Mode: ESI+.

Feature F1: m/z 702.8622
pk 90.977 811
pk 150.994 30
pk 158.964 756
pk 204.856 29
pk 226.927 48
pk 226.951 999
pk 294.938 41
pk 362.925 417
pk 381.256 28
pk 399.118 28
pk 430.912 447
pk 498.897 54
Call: Likely salt cluster ion: C10H10O20Na11+. Estimated probability 0.89. tR 1179 s.

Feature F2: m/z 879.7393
pk 67.055 71 <C5H7+>
pk 69.070 33 <C5H9+>
pk 81.070 168 <C6H9+>
pk 83.086 41 <C6H11+>
pk 95.086 161 <C7H11+>
pk 97.101 43 <C7H13+>
pk 109.101 35 <C8H13+>
pk 575.498 35
pk 578.516 56
pk 579.533 37 <C35H72NaO4+>
pk 588.245 43
pk 597.487 35
pk 606.547 45
pk 879.738 999 <precursor>
Call: Likely formula C55H100O6 ([M+Na]+, ion C55H100NaO6+). Likely class: Glycerolipids. This scan alone may not settle the call. Estimated probability 0.88. tR 1179 s.

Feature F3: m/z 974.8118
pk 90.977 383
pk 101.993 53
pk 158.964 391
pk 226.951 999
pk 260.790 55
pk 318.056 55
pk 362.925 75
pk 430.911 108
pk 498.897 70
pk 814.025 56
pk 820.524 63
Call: Likely salt cluster ion: C14H10O24F6Na13+. Estimated probability 0.88. tR 1185 s.

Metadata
Source: Homo sapiens
Instrument: Q-Exactive HF
Treatment: before mindfulness training (control)
Time: before training
Data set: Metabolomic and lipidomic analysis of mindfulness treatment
